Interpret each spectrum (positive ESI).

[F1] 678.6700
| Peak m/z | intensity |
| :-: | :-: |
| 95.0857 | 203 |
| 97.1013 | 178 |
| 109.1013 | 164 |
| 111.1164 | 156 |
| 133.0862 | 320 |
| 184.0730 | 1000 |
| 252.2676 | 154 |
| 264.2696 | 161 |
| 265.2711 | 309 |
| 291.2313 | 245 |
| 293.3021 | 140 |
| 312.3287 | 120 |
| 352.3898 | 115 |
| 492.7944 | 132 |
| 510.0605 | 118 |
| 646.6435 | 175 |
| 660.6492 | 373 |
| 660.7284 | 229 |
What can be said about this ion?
Precursor loses CH4O to 646.6435. Low-mass fragments fit 111.1164 C8H15+, 109.1013 C8H13+, 97.1013 C7H13+, 95.0857 C7H11+. No confident formula. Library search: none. Observed at 66.0 min.

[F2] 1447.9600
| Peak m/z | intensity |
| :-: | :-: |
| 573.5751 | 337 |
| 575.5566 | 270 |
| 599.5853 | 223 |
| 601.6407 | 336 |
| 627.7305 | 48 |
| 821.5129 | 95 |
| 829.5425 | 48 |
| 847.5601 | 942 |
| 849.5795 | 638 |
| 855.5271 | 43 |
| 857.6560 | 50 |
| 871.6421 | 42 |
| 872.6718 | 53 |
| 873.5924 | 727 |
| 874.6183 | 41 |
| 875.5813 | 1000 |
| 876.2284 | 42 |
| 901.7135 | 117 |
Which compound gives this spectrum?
Best ion formula, uncertain: C79H142NaO17P2+. Another ion of the same compound would help confirm this. Some main peaks are unassigned, so the spectrum may be mixed. Observed at 65.9 min.

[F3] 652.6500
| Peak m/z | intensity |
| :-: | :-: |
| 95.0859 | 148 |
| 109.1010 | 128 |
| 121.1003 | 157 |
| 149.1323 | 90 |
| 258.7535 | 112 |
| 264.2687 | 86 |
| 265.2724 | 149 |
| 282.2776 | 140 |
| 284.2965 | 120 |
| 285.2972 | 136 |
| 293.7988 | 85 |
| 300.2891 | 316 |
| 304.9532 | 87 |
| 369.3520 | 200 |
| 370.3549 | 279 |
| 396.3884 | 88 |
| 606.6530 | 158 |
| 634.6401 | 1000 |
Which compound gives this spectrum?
Precursor loses H2O to 634.6401. Low-mass fragments fit 149.1323 C11H17+, 109.1010 C8H13+, 95.0859 C7H11+. No confident formula. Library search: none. Observed at 66.1 min.

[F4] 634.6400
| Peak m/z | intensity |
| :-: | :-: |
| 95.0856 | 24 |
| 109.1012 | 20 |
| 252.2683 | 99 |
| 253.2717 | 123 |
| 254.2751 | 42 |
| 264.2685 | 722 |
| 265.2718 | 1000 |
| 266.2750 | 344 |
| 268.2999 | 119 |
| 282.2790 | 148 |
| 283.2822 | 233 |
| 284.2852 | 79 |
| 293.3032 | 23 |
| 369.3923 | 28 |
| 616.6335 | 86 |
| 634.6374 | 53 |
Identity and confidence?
Best ion formula, uncertain: C42H82NO2+. What was isolated is the M+2 isotope of that ion. Observed at 66.1 min.

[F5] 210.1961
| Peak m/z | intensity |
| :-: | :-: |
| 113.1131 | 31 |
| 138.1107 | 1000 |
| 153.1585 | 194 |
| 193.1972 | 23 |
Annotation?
Ion formula C12H24N3+; adduct and structure open. A better scan would help confirm this. Some main peaks are unassigned, so the spectrum may be mixed. Observed at 65.9 min.

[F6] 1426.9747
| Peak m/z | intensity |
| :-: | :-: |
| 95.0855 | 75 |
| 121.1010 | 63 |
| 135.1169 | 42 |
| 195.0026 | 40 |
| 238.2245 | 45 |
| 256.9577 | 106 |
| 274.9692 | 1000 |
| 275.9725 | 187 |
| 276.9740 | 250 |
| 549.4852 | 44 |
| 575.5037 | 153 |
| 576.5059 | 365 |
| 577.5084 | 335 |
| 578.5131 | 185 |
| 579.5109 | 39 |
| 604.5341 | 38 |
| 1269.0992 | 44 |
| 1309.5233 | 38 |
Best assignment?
Best ion formula, uncertain: C77H144NaO17P2+. What was isolated is the M+1 isotope of that ion. Observed at 66.3 min.

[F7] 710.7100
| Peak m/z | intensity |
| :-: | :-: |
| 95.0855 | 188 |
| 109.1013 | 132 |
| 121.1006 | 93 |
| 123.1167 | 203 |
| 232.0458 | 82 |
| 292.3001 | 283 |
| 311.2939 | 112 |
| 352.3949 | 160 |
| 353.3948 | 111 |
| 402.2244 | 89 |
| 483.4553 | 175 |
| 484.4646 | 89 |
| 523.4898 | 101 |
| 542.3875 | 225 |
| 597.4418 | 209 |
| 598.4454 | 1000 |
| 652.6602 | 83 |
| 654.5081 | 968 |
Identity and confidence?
Low-mass fragments fit 123.1167 C9H15+, 109.1013 C8H13+, 95.0855 C7H11+. No confident formula. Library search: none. Observed at 66.2 min.

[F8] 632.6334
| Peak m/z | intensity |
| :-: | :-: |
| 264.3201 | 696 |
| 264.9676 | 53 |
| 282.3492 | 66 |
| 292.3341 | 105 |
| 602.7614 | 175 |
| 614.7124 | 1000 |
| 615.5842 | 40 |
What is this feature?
Ion formula C42H82NO2+; adduct and structure open. A better scan would help confirm this. Some main peaks are unassigned, so the spectrum may be mixed. Observed at 66.0 min.

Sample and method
Species: Homo sapiens
MS platform: LTQ Orbitrap Velos
Run details: time: 36 h; extract: MPLEx chloroform/methanol, organic phase; method: lipidomics, positive mode, LTQ Orbitrap Velos, HSS T3 column; material: primary human airway epithelial cells; treatment: mock infection
Title: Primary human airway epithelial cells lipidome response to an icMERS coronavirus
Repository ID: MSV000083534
